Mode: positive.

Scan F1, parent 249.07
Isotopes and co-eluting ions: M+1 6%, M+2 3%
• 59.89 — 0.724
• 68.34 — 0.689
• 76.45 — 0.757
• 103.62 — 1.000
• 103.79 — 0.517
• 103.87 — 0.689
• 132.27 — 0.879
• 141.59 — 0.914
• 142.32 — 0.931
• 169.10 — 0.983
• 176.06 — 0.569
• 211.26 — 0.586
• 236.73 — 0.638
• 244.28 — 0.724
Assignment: Tentative composition C8H13N2O7+. The call may need more than this one scan. tR 562 s. Energy setting: 15.

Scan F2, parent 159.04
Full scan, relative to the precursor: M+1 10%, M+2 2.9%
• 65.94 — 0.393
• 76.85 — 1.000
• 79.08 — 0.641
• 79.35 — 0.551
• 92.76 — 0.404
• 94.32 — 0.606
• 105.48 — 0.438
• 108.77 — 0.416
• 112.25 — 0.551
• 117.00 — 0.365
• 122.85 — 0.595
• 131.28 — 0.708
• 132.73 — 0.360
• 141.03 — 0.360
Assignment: Tentative composition C10H7O2+. The call may need more than this one scan. tR 587 s. Energy setting: 15.

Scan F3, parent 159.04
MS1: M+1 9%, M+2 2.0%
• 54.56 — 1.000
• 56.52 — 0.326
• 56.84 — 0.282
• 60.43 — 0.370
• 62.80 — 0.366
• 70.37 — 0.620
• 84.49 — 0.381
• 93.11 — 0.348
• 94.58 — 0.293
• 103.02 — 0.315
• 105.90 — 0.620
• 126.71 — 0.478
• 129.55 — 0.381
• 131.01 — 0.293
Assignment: Tentative composition C10H7O2+. The call may need more than this one scan. tR 617 s. Energy setting: 15.

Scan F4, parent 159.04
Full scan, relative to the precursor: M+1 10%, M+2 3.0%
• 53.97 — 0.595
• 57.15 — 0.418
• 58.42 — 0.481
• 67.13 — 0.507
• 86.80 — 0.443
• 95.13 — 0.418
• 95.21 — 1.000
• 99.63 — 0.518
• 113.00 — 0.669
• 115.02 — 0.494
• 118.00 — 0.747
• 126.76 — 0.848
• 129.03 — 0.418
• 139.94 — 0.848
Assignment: Tentative composition C10H7O2+. The call may need more than this one scan. tR 627 s. Energy setting: 15.

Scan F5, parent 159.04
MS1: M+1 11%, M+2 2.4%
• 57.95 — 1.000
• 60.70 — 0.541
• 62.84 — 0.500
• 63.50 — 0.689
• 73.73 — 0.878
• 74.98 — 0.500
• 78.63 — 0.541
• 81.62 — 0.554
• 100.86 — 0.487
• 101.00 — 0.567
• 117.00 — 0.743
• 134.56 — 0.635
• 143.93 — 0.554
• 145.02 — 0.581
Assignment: Tentative composition C10H7O2+. The call may need more than this one scan. tR 638 s. Energy setting: 15.

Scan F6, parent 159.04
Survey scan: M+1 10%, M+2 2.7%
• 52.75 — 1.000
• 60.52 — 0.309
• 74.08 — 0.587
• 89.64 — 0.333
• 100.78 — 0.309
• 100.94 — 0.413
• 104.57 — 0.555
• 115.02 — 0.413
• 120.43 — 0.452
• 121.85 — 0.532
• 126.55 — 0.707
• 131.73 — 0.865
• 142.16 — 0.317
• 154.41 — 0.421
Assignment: Tentative composition C10H7O2+. The call may need more than this one scan. tR 648 s. Energy setting: 15.

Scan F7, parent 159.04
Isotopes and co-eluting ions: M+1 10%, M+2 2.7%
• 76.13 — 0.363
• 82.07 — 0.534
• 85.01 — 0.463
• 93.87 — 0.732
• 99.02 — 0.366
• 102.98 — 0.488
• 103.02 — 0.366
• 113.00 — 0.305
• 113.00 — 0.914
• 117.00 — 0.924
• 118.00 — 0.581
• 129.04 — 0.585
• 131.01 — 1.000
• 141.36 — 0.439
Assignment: Tentative composition C10H7O2+. The call may need more than this one scan. tR 650 s. Energy setting: 15.

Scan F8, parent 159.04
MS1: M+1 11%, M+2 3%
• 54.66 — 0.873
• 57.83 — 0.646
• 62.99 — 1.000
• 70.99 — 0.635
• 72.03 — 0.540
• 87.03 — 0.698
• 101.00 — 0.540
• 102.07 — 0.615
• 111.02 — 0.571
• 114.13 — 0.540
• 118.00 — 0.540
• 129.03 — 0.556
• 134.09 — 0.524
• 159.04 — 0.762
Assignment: Tentative composition C10H7O2+. The call may need more than this one scan. tR 668 s. Energy setting: 15.

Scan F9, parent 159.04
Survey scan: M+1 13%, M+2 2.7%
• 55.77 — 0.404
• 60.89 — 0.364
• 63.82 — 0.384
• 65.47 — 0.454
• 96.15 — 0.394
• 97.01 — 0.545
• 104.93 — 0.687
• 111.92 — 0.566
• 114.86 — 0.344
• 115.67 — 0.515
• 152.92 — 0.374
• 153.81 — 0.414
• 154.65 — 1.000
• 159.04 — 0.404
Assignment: Tentative composition C10H7O2+. The call may need more than this one scan. tR 678 s. Energy setting: 15.

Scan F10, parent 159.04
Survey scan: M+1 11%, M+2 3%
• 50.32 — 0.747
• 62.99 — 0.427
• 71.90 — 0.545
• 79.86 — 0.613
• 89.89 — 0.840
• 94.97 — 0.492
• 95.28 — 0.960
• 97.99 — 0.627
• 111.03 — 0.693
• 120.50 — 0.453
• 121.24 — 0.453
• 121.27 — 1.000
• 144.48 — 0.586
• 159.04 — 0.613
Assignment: Tentative composition C10H7O2+. The call may need more than this one scan. tR 688 s. Energy setting: 15.

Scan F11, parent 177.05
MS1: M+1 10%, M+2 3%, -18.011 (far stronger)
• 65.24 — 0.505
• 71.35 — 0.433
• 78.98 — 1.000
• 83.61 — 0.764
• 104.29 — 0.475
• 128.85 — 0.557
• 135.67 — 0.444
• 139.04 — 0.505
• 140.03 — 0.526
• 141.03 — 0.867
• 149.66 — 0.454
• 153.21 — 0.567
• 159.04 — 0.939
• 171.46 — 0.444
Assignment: Tentative composition C10H9O3+. The call may need more than this one scan. tR 713 s. Energy setting: 15.

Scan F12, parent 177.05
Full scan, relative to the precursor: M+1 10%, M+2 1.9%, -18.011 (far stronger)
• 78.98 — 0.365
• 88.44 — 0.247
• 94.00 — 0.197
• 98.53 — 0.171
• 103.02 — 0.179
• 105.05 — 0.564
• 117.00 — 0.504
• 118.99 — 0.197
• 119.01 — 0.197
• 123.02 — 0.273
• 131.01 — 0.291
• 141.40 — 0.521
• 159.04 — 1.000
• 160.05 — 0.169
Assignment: Tentative composition C10H9O3+. The call may need more than this one scan. tR 724 s. Energy setting: 15.

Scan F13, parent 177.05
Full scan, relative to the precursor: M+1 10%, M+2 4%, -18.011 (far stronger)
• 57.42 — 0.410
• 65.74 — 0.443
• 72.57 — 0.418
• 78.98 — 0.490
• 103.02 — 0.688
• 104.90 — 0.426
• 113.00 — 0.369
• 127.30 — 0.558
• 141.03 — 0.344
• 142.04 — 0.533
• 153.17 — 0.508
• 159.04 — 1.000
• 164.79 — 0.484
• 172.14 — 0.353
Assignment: Tentative composition C10H9O3+. The call may need more than this one scan. tR 746 s. Energy setting: 15.

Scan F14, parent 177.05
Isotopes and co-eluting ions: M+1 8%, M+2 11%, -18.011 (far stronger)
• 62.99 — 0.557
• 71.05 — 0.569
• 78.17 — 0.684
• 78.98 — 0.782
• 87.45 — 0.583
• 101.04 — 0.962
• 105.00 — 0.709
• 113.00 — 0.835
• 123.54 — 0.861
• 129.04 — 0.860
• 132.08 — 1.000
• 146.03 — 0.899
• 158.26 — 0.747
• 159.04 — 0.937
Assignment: Tentative composition C10H9O3+. The call may need more than this one scan. tR 757 s. Energy setting: 15.

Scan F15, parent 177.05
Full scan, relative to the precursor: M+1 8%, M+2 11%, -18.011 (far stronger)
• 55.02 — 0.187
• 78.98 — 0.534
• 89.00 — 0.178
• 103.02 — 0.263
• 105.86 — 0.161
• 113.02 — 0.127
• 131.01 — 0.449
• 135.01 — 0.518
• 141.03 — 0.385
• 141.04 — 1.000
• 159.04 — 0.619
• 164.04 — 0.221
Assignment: Tentative composition C10H9O3+. The call may need more than this one scan. tR 758 s. Energy setting: 15.

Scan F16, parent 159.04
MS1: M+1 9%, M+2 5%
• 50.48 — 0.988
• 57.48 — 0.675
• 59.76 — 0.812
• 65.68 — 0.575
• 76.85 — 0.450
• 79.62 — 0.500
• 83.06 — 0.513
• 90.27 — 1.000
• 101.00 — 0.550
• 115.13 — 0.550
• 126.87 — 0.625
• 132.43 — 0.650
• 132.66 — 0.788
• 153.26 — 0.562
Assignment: Tentative composition C10H7O2+. The call may need more than this one scan. tR 759 s. Energy setting: 15.

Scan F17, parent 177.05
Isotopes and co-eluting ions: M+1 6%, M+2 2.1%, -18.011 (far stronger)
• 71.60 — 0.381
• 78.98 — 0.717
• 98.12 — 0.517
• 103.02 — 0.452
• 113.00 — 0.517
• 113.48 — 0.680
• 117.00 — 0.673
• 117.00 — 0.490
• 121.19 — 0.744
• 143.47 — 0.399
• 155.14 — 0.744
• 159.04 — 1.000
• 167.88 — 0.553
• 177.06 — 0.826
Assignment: Tentative composition C10H9O3+. The call may need more than this one scan. tR 768 s. Energy setting: 15.

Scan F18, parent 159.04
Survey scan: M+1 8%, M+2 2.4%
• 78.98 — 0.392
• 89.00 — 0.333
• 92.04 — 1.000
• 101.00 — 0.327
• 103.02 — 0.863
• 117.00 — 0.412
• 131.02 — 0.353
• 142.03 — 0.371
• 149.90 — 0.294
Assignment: Tentative composition C10H7O2+. The call may need more than this one scan. tR 770 s. Energy setting: 15.

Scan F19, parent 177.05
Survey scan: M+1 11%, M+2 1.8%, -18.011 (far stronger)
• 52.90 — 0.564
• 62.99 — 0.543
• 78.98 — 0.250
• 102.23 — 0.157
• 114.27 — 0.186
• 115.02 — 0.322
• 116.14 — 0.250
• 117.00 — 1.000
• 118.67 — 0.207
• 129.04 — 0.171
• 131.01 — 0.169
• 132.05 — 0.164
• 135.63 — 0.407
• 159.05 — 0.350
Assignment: Tentative composition C10H9O3+. The call may need more than this one scan. tR 779 s. Energy setting: 15.

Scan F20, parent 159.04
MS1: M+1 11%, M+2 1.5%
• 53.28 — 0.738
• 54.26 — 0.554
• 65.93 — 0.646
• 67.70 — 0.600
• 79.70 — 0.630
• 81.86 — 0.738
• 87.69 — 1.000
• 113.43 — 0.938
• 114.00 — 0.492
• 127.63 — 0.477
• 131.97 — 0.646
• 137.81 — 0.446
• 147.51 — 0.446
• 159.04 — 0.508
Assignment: Tentative composition C10H7O2+. The call may need more than this one scan. tR 779 s. Energy setting: 15.

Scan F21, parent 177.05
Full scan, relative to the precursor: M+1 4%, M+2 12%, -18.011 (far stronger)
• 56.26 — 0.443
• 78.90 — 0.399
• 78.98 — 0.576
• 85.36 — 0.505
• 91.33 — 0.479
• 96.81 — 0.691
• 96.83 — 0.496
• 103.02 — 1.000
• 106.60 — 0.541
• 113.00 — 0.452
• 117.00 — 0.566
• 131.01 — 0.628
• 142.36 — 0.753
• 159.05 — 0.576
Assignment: Tentative composition C10H9O3+. The call may need more than this one scan. tR 789 s. Energy setting: 15.

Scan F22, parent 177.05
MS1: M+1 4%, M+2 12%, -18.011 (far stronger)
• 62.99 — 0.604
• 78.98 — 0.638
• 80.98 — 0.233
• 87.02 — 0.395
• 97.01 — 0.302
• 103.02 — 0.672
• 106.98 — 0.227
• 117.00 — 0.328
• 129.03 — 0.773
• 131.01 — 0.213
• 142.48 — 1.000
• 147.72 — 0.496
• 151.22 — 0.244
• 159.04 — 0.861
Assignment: Tentative composition C10H9O3+. The call may need more than this one scan. tR 789 s. Energy setting: 15.

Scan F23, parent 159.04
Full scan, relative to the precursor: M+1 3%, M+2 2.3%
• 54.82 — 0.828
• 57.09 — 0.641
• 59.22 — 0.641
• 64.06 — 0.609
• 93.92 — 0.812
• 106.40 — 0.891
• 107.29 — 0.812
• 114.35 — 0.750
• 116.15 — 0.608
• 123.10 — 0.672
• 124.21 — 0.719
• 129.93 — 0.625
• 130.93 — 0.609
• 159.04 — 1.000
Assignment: Tentative composition C10H7O2+. The call may need more than this one scan. tR 810 s. Energy setting: 15.

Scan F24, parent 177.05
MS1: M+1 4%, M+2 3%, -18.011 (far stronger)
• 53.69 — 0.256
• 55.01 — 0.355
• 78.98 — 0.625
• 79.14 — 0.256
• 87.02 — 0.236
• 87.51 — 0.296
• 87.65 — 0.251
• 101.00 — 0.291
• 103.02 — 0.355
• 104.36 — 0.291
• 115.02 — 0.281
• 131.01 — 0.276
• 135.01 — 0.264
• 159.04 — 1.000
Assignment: Tentative composition C10H9O3+. The call may need more than this one scan. tR 814 s. Energy setting: 15.

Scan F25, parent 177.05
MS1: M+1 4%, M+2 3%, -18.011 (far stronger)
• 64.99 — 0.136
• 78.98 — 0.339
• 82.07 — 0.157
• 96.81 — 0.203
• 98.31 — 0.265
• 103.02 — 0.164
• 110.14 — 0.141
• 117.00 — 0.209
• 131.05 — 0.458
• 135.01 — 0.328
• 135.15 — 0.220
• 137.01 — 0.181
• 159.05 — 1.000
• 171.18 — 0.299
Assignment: Tentative composition C10H9O3+. The call may need more than this one scan. tR 814 s. Energy setting: 15.

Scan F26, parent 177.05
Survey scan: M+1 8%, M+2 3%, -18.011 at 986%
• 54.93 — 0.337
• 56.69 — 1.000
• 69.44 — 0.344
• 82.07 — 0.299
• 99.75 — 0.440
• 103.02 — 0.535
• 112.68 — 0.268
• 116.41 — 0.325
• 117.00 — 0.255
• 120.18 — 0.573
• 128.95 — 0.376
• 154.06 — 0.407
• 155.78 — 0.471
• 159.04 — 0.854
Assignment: Tentative composition C10H9O3+. The call may need more than this one scan. tR 844 s. Energy setting: 15.

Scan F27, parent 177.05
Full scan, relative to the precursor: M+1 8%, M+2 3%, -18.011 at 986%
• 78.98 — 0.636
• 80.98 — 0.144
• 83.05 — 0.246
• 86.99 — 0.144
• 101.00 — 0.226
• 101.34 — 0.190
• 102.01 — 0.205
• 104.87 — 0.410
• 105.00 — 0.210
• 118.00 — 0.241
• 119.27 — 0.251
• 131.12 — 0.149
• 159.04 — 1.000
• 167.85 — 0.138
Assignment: Tentative composition C10H9O3+. The call may need more than this one scan. tR 844 s. Energy setting: 15.

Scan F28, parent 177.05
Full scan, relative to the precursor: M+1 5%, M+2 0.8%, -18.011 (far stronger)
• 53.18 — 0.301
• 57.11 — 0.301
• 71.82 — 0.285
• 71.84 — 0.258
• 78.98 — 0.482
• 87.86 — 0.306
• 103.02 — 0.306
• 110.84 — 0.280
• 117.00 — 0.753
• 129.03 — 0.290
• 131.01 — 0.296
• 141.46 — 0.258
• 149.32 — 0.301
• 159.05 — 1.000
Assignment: Tentative composition C10H9O3+. The call may need more than this one scan. tR 854 s. Energy setting: 15.

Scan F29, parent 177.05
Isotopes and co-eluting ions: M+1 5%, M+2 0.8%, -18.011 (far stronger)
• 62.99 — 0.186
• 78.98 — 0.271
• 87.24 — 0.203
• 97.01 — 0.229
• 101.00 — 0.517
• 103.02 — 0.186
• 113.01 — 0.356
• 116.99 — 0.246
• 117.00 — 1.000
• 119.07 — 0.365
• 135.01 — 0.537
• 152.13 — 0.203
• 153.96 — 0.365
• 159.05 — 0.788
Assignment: Tentative composition C10H9O3+. The call may need more than this one scan. tR 854 s. Energy setting: 15.

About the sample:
Acquired on: Waters SYNAPT G2-S
